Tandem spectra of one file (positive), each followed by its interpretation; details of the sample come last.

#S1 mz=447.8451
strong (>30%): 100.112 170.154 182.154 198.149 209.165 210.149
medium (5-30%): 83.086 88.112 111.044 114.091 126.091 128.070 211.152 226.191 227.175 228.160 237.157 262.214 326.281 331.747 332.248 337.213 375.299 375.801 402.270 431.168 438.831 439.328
Low-mass fragments fit 170.154 C10H20NO+, 128.070 C6H10NO2+, 126.091 C7H12NO+, 114.091 C6H12NO+, 111.044 C6H7O2+, 100.112 C6H14N+, 88.112 C5H14N+, 83.086 C6H11+. tR 398 s.

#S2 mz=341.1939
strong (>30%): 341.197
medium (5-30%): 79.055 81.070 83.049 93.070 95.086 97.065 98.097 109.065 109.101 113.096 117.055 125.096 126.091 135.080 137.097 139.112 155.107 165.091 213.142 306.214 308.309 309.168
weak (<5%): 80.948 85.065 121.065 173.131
Precursor loses CH4O to 309.168. Low-mass fragments fit 155.107 C9H15O2+, 139.112 C9H15O+, 137.097 C9H13O+, 126.091 C7H12NO+, 125.096 C8H13O+, 121.065 C8H9O+, 117.055 C5H9O3+, 113.096 C7H13O+, 109.101 C8H13+, 109.065 C7H9O+, 98.097 C6H12N+, 97.065 C6H9O+, 95.086 C7H11+, 93.070 C7H9+, 85.065 C5H9O+, 83.049 C5H7O+, 81.070 C6H9+, 79.055 C6H7+. tR 541 s.

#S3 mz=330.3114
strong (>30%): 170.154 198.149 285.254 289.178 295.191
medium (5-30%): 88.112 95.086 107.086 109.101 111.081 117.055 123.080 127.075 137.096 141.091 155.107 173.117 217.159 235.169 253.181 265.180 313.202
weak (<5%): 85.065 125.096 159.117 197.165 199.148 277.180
Precursor loses C2H7N to 285.254. Low-mass fragments fit 170.154 C10H20NO+, 127.075 C7H11O2+, 123.080 C8H11O+, 117.055 C5H9O3+, 111.081 C7H11O+, 109.101 C8H13+, 107.086 C8H11+, 95.086 C7H11+, 88.112 C5H14N+. tR 495 s.

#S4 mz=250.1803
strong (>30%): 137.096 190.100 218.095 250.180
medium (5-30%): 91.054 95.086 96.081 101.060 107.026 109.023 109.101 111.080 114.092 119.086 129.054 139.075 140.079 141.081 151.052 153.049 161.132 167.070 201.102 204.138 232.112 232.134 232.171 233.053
Ion formula C15H24NO2+; adduct and structure open. tR 403 s.
Peak assignments: m/z 250.180 precursor | m/z 232.171 C15H22NO+ | m/z 204.138 C13H18NO+ | m/z 190.100 C12H14O2+• | m/z 161.132 C12H17+ | m/z 139.075 C8H11O2+ | m/z 137.096 C9H13O+ | m/z 119.086 C9H11+ | m/z 114.092 C6H12NO+ | m/z 111.080 C7H11O+ | m/z 109.101 C8H13+ | m/z 101.060 C5H9O2+ | m/z 96.081 C6H10N+ | m/z 95.086 C7H11+ | m/z 91.054 C7H7+

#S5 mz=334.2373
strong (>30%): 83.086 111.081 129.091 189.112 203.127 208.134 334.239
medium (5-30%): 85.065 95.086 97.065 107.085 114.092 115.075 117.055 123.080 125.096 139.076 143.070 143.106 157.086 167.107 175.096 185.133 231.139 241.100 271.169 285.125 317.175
Ion formula C20H32NO3+; adduct and structure open. tR 559 s.
Peak assignments: m/z 334.239 precursor | m/z 271.169 C18H23O2+ | m/z 231.139 C15H19O2+ | m/z 208.134 C12H18NO2+ | m/z 185.133 C14H17+ | m/z 167.107 C10H15O2+ | m/z 157.086 C8H13O3+ | m/z 143.106 C8H15O2+ | m/z 143.070 C7H11O3+ | m/z 139.076 C8H11O2+ | m/z 129.091 C7H13O2+ | m/z 125.096 C8H13O+ | m/z 123.080 C8H11O+ | m/z 117.055 C5H9O3+ | m/z 115.075 C6H11O2+ | m/z 114.092 C6H12NO+ | m/z 111.081 C7H11O+ | m/z 107.085 C8H11+ | m/z 97.065 C6H9O+ | m/z 95.086 C7H11+ | m/z 85.065 C5H9O+ | m/z 83.086 C6H11+

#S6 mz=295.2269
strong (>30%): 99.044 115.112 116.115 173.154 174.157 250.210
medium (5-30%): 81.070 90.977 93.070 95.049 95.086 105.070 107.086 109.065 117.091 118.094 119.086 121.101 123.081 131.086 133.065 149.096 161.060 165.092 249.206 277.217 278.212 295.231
Ion formula C18H31O3+; adduct and structure open. tR 494 s.
Peak assignments: m/z 277.217 C18H29O2+ | m/z 173.154 C10H21O2+ | m/z 165.092 C10H13O2+ | m/z 149.096 C10H13O+ | m/z 133.065 C9H9O+ | m/z 131.086 C10H11+ | m/z 123.081 C8H11O+ | m/z 121.101 C9H13+ | m/z 119.086 C9H11+ | m/z 117.091 C6H13O2+ | m/z 115.112 C7H15O+ | m/z 109.065 C7H9O+ | m/z 107.086 C8H11+ | m/z 105.070 C8H9+ | m/z 99.044 C5H7O2+ | m/z 95.086 C7H11+ | m/z 95.049 C6H7O+ | m/z 93.070 C7H9+ | m/z 81.070 C6H9+

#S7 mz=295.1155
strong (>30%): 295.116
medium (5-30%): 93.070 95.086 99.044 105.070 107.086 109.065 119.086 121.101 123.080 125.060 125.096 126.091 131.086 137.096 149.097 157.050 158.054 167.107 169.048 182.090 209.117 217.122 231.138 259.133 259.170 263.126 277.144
Tentative composition C13H20NaO6+. tR 416 s.
Peak assignments: m/z 295.116 precursor | m/z 209.117 C12H17O3+ | m/z 169.048 C6H10NaO4+ | m/z 167.107 C10H15O2+ | m/z 157.050 C7H9O4+ | m/z 149.097 C10H13O+ | m/z 137.096 C9H13O+ | m/z 131.086 C10H11+ | m/z 125.096 C8H13O+ | m/z 125.060 C7H9O2+ | m/z 123.080 C8H11O+ | m/z 121.101 C9H13+ | m/z 119.086 C9H11+ | m/z 109.065 C7H9O+ | m/z 107.086 C8H11+ | m/z 105.070 C8H9+ | m/z 99.044 C5H7O2+ | m/z 95.086 C7H11+ | m/z 93.070 C7H9+

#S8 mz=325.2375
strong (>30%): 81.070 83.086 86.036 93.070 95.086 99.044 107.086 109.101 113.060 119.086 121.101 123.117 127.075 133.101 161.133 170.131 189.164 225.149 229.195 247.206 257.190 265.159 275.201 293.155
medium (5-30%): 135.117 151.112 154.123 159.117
Tentative composition C19H33O4+. tR 634 s.
Peak assignments: m/z 275.201 C18H27O2+ | m/z 257.190 C18H25O+ | m/z 247.206 C17H27O+ | m/z 229.195 C17H25+ | m/z 225.149 C13H21O3+ | m/z 189.164 C14H21+ | m/z 161.133 C12H17+ | m/z 159.117 C12H15+ | m/z 151.112 C10H15O+ | m/z 135.117 C10H15+ | m/z 133.101 C10H13+ | m/z 127.075 C7H11O2+ | m/z 123.117 C9H15+ | m/z 121.101 C9H13+ | m/z 119.086 C9H11+ | m/z 113.060 C6H9O2+ | m/z 109.101 C8H13+ | m/z 107.086 C8H11+ | m/z 99.044 C5H7O2+ | m/z 95.086 C7H11+ | m/z 93.070 C7H9+ | m/z 83.086 C6H11+ | m/z 81.070 C6H9+

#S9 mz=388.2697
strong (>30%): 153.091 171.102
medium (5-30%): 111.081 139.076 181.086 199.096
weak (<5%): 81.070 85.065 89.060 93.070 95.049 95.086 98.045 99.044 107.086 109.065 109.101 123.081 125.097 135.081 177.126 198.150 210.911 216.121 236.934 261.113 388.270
C20H38NO6+; most likely C20H34O6 as [M+NH4]+. No structure assigned. tR 505 s.
Peak assignments: m/z 388.270 precursor | m/z 199.096 C10H15O4+ | m/z 181.086 C10H13O3+ | m/z 171.102 C9H15O3+ | m/z 153.091 C9H13O2+ | m/z 139.076 C8H11O2+ | m/z 111.081 C7H11O+ | m/z 95.086 C7H11+ | m/z 93.070 C7H9+ | m/z 81.070 C6H9+

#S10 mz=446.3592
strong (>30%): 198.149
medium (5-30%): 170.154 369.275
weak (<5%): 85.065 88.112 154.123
Formula candidates: C23H48N3O5+ (96% of fragment height). The first would be C23H47N3O5 as [M+H]+. Assuming C23H48N3O5+: peaks explained: 369.275 C20H37N2O4+, 198.149 C11H20NO2+, 170.154 C10H20NO+. tR 469 s.

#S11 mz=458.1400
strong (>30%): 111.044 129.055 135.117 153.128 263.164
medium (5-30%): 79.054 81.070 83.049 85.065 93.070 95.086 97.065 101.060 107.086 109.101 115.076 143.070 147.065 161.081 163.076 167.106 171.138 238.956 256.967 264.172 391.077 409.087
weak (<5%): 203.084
Formula candidates: C14H30NNaO12P+ (100% of fragment height). Low-mass fragments fit 171.138 C10H19O2+, 161.081 C7H13O4+, 153.128 C10H17O+, 147.065 C6H11O4+, 143.070 C7H11O3+, 135.117 C10H15+, 129.055 C6H9O3+, 115.076 C6H11O2+, 111.044 C6H7O2+, 109.101 C8H13+, 107.086 C8H11+, 101.060 C5H9O2+, 97.065 C6H9O+, 95.086 C7H11+, 93.070 C7H9+, 85.065 C5H9O+, 83.049 C5H7O+, 81.070 C6H9+, 79.054 C6H7+. tR 639 s.

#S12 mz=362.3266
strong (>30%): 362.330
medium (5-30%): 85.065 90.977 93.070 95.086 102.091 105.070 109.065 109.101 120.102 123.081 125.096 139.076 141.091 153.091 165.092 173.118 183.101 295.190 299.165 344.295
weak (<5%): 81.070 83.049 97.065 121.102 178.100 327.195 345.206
Low-mass fragments fit 141.091 C8H13O2+, 139.076 C8H11O2+, 125.096 C8H13O+, 123.081 C8H11O+, 121.102 C9H13+, 120.102 C5H14NO2+, 109.101 C8H13+, 109.065 C7H9O+, 105.070 C8H9+, 102.091 C5H12NO+, 97.065 C6H9O+, 95.086 C7H11+, 93.070 C7H9+, 85.065 C5H9O+, 83.049 C5H7O+, 81.070 C6H9+. tR 558 s.

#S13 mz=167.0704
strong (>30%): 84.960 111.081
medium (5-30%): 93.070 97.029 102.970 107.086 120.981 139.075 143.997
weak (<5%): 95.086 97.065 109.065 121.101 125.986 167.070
Ion formula C9H11O3+; adduct and structure open. Some main peaks are unassigned, so the spectrum may be mixed. tR 409 s.

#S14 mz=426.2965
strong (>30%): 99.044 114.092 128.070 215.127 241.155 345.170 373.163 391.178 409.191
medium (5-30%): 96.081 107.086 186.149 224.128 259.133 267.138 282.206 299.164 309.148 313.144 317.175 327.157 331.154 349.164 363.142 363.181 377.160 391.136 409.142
Tentative composition C22H40N3O5+. Some main peaks are unassigned, so the spectrum may be mixed. tR 387 s.

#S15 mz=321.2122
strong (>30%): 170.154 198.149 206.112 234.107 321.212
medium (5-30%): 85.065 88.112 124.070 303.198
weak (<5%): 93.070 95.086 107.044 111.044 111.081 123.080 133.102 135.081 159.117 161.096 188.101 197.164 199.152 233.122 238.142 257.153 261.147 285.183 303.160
Low-mass fragments fit 88.112 C5H14N+, 85.065 C5H9O+. tR 491 s.

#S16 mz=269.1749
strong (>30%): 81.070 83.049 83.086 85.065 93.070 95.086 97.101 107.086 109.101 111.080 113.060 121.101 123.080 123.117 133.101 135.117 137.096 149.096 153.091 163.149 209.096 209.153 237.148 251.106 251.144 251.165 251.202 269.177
Ion formula C15H25O4+; adduct and structure open. tR 570 s.
Peak assignments: m/z 269.177 precursor | m/z 251.165 C15H23O3+ | m/z 237.148 C14H21O3+ | m/z 209.153 C13H21O2+ | m/z 163.149 C12H19+ | m/z 153.091 C9H13O2+ | m/z 149.096 C10H13O+ | m/z 137.096 C9H13O+ | m/z 135.117 C10H15+ | m/z 133.101 C10H13+ | m/z 123.117 C9H15+ | m/z 123.080 C8H11O+ | m/z 121.101 C9H13+ | m/z 113.060 C6H9O2+ | m/z 111.080 C7H11O+ | m/z 109.101 C8H13+ | m/z 107.086 C8H11+ | m/z 97.101 C7H13+ | m/z 95.086 C7H11+ | m/z 93.070 C7H9+ | m/z 85.065 C5H9O+ | m/z 83.086 C6H11+ | m/z 83.049 C5H7O+ | m/z 81.070 C6H9+

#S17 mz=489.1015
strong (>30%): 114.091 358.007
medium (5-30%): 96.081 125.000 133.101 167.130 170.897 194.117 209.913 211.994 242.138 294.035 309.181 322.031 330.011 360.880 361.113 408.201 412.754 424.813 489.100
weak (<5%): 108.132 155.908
Low-mass fragments fit 133.101 C10H13+, 114.091 C6H12NO+, 96.081 C6H10N+. tR 426 s.

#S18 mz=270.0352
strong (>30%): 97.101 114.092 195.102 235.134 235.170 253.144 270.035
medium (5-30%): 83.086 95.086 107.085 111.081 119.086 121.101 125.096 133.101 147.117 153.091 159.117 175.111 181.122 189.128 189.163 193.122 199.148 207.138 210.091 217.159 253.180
Unassigned. tR 470 s.

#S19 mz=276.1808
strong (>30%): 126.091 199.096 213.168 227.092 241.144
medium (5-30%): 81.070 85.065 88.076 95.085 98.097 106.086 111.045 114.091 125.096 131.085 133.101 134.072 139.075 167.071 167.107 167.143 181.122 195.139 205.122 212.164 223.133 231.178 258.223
Tentative composition C13H26NO5+. tR 403 s.
Peak assignments: m/z 241.144 C13H21O4+ | m/z 223.133 C13H19O3+ | m/z 212.164 C12H22NO2+ | m/z 205.122 C13H17O2+ | m/z 199.096 C10H15O4+ | m/z 195.139 C12H19O2+ | m/z 181.122 C11H17O2+ | m/z 167.143 C11H19O+ | m/z 167.107 C10H15O2+ | m/z 139.075 C8H11O2+ | m/z 133.101 C10H13+ | m/z 131.085 C10H11+ | m/z 125.096 C8H13O+ | m/z 111.045 C6H7O2+ | m/z 95.085 C7H11+ | m/z 85.065 C5H9O+ | m/z 81.070 C6H9+

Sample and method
Source given for the study: environmental samples
Mass spectrometer: Q Exactive
Study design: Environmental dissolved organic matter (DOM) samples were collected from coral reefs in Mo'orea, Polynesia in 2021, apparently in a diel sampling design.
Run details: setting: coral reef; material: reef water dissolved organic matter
Title: Moorea2021 Diel PearlJam Recharge
